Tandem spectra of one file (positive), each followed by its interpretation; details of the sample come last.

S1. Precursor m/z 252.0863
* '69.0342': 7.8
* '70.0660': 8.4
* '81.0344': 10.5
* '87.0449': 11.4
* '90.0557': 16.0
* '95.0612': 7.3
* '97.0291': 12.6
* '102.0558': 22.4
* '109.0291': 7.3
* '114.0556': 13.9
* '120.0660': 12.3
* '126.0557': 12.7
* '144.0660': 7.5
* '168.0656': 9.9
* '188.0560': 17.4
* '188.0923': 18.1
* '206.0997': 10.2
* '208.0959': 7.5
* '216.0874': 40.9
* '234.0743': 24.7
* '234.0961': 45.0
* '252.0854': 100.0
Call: Low-mass fragments fit 144.0660 C6H10NO3+, 126.0557 C6H8NO2+, 120.0660 C4H10NO3+, 114.0556 C5H8NO2+, 109.0291 C6H5O2+, 102.0558 C4H8NO2+, 97.0291 C5H5O2+, 95.0612 C5H7N2+, 90.0557 C3H8NO2+, 87.0449 C4H7O2+, 81.0344 C5H5O+, 70.0660 C4H8N+, 69.0342 C4H5O+. No formula scored well. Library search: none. Retention 107 s.

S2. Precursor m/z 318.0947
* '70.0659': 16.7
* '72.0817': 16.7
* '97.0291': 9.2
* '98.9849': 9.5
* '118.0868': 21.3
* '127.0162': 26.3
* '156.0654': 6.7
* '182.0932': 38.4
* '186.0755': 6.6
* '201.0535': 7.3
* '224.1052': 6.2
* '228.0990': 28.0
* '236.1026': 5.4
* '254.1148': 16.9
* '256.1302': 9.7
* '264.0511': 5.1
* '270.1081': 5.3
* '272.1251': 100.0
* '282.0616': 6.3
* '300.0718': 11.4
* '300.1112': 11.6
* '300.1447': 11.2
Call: Low-mass fragments fit 118.0868 C5H12NO2+, 97.0291 C5H5O2+, 72.0817 C4H10N+, 70.0659 C4H8N+. No formula scored well. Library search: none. Retention 113 s.

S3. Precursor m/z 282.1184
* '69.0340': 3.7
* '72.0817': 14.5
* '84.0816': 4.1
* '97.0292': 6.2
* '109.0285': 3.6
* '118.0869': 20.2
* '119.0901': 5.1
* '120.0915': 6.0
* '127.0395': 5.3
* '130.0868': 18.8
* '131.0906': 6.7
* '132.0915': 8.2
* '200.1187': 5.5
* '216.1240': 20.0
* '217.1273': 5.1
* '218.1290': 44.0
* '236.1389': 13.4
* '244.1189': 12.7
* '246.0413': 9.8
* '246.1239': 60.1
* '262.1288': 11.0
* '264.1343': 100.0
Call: Low-mass fragments fit 130.0868 C6H12NO2+, 118.0869 C5H12NO2+, 97.0292 C5H5O2+, 72.0817 C4H10N+. No formula scored well. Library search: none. Retention 117 s.

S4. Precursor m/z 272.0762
* '57.0342': 13.7 [C3H5O+]
* '69.0344': 20.0 [C4H5O+]
* '70.0659': 19.8 [C4H8N+]
* '73.0288': 14.1 [C3H5O2+]
* '81.0337': 15.3 [C5H5O+]
* '83.0495': 16.0 [C5H7O+]
* '85.0292': 24.4 [C4H5O2+]
* '93.0556': 21.3 [C3H9O3+]
* '96.0450': 51.8 [C5H6NO+]
* '97.0291': 53.6 [C5H5O2+]
* '110.0607': 18.5 [C6H8NO+]
* '111.0447': 91.2 [C6H7O2+]
* '127.0395': 19.6 [C6H7O3+]
* '129.0658': 16.6
* '200.0922': 23.9 [C9H14NO4+ loss of C2O3]
* '226.1039': 21.7
* '237.0867': 13.5
* '244.1181': 15.1
* '254.0656': 34.5
* '254.1023': 55.7
* '254.1387': 14.5
* '272.0768': 100.0 [C11H14NO7+ precursor]
Call: Best ion formula, uncertain: C11H14NO7+. Estimated probability 0.88. Retention 119 s.

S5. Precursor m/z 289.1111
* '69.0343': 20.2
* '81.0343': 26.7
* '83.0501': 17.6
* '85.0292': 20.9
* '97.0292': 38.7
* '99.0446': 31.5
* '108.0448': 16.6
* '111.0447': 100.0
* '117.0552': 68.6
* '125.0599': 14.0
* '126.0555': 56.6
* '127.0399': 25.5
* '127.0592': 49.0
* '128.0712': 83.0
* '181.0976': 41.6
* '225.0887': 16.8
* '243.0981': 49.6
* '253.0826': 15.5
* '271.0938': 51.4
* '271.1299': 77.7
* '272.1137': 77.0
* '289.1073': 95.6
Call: Best ion formula, uncertain: C12H18NO7+. What was isolated is the M+1 isotope of that ion. Estimated probability 0.69. Retention 114 s.

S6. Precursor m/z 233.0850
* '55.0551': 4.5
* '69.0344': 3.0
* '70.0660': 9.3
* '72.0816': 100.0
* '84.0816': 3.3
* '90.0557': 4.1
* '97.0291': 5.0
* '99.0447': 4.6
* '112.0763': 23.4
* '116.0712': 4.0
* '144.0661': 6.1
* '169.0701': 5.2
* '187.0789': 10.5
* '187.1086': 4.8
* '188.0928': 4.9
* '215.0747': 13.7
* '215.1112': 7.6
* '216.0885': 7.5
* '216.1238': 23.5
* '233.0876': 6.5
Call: Best ion formula, uncertain: C9H14NO6+. What was isolated is the M+1 isotope of that ion. Estimated probability 0.80. Retention 120 s.

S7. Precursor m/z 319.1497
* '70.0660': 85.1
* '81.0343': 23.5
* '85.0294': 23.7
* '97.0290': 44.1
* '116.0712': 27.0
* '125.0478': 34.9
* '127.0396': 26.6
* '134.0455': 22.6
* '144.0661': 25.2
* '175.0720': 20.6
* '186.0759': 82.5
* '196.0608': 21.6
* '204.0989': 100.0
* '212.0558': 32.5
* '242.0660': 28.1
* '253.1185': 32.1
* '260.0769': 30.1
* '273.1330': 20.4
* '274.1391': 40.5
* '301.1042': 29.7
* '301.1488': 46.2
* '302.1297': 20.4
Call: Neutral losses: C3H9N to 260.0769, C8H13NO5 to 116.0712. Low-mass fragments fit 144.0661 C6H10NO3+, 127.0396 C6H7O3+, 116.0712 C5H10NO2+, 97.0290 C5H5O2+, 85.0294 C4H5O2+, 81.0343 C5H5O+, 70.0660 C4H8N+. No formula scored well. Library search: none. Retention 114 s.

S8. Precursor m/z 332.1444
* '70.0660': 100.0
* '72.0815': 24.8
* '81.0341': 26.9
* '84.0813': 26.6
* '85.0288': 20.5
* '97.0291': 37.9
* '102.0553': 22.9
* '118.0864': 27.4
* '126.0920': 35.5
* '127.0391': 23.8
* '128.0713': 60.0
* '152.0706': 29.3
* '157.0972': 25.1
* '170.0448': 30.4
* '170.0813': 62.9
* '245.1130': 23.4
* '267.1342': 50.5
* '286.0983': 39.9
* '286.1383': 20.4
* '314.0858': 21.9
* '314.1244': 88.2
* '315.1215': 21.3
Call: Low-mass fragments fit 128.0713 C6H10NO2+, 126.0920 C7H12NO+, 118.0864 C5H12NO2+, 102.0553 C4H8NO2+, 97.0291 C5H5O2+, 85.0288 C4H5O2+, 84.0813 C5H10N+, 81.0341 C5H5O+, 72.0815 C4H10N+, 70.0660 C4H8N+. No formula scored well. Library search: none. Retention 115 s.

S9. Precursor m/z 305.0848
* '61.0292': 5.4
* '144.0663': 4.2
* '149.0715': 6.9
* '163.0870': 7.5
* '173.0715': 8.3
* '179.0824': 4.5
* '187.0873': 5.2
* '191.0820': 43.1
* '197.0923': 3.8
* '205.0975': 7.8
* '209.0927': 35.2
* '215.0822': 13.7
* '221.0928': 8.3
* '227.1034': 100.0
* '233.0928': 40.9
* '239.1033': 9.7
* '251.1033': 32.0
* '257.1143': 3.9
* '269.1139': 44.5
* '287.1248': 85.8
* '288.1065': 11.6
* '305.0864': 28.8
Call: Probably not a sample metabolite as such: calcium adduct ion, CaC10H21N2O4S+. Estimated probability 0.60. Retention 109 s.

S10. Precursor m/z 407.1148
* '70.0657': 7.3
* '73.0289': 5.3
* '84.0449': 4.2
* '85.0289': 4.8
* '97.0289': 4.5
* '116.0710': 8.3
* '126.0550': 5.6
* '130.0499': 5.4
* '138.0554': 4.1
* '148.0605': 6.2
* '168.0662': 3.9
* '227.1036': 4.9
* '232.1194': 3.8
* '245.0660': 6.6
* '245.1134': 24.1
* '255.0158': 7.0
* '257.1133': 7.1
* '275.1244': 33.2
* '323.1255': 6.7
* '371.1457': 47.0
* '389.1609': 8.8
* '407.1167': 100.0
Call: Low-mass fragments fit 168.0662 C8H10NO3+, 138.0554 C7H8NO2+, 130.0499 C5H8NO3+, 116.0710 C5H10NO2+, 97.0289 C5H5O2+, 85.0289 C4H5O2+, 84.0449 C4H6NO+, 73.0289 C3H5O2+, 70.0657 C4H8N+. No formula scored well. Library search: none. Retention 118 s.

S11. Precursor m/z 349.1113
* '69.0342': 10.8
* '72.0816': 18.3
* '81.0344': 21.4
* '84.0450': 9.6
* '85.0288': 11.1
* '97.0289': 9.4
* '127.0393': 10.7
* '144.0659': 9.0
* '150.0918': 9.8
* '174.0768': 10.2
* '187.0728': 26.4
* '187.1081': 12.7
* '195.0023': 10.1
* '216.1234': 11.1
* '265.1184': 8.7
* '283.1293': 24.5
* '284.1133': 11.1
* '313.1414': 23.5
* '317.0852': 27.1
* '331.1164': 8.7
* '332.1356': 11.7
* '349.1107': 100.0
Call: Low-mass fragments fit 144.0659 C6H10NO3+, 127.0393 C6H7O3+, 97.0289 C5H5O2+, 85.0288 C4H5O2+, 84.0450 C4H6NO+, 81.0344 C5H5O+, 72.0816 C4H10N+, 69.0342 C4H5O+. No formula scored well. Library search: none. Retention 113 s.

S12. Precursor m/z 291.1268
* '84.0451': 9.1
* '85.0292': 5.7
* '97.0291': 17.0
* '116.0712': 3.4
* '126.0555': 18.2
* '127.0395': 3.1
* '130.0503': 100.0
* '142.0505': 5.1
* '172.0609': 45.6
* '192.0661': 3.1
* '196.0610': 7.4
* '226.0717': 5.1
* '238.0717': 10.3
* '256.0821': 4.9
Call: Low-mass fragments fit 97.0291 C5H5O2+, 85.0292 C4H5O2+, 84.0451 C4H6NO+. No formula scored well. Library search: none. Retention 111 s.

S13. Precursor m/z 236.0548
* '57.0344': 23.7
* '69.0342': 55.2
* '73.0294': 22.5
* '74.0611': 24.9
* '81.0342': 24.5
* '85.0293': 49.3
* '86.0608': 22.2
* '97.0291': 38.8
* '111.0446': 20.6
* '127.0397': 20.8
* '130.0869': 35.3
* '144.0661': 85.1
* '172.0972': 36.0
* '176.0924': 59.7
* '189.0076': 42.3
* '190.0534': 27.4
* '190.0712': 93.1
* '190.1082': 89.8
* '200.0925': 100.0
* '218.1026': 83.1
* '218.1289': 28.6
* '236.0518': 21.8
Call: Low-mass fragments fit 144.0661 C6H10NO3+, 127.0397 C6H7O3+, 111.0446 C6H7O2+, 97.0291 C5H5O2+, 86.0608 C4H8NO+, 85.0293 C4H5O2+, 81.0342 C5H5O+, 73.0294 C3H5O2+, 69.0342 C4H5O+, 57.0344 C3H5O+. No formula scored well. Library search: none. Retention 120 s.

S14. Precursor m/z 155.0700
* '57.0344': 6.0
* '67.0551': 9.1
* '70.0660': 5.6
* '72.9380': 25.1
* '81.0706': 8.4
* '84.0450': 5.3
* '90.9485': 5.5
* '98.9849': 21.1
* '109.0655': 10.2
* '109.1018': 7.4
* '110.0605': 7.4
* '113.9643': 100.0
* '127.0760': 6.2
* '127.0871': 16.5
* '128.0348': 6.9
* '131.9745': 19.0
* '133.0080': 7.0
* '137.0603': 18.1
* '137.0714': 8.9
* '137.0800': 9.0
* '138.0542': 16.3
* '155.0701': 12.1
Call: C8H11O3+; most likely C8H10O3 as [M+H]+. No structure assigned. Some main peaks are unassigned, so the spectrum may be mixed. Retention 117 s.

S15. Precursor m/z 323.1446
* '69.0344': 24.4 [C4H5O+]
* '73.0294': 21.9 [C3H5O2+]
* '74.0608': 17.7 [C3H8NO+]
* '81.0343': 49.9 [C5H5O+]
* '85.0292': 31.9 [C4H5O2+]
* '97.0290': 41.6 [C5H5O2+]
* '98.9849': 22.0
* '99.0448': 30.0 [C5H7O2+]
* '109.0290': 28.0 [C6H5O2+]
* '117.0551': 22.1 [C5H9O3+]
* '127.0395': 29.9 [C6H7O3+]
* '144.0663': 21.8 [C6H10NO3+]
* '162.0770': 27.7 [C6H12NO4+]
* '168.0654': 17.6 [C8H10NO3+]
* '170.0822': 23.3 [C8H12NO3+]
* '174.9699': 30.1
* '176.0928': 34.0 [C7H14NO4+]
* '225.0178': 38.2
* '239.1035': 100.0 [C11H15N2O4+ loss of CH8O4]
* '287.1252': 22.1 [C12H19N2O6+ loss of 2 H2O]
* '288.1089': 25.6 [C12H18NO7+ loss of H2O + NH3]
* '306.1188': 47.4 [C12H20NO8+ loss of NH3]
Call: Best ion formula, uncertain: C12H23N2O8+. Estimated probability 0.81. Retention 120 s.

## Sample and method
Source given for the study: cereal vinegar sediment (food)
Instrument: Q Exactive HF-X
Sample metadata: extract: 80% methanol; material: cereal vinegar sediment; method: positive mode, HSS T3, Q Exactive HF-X
Data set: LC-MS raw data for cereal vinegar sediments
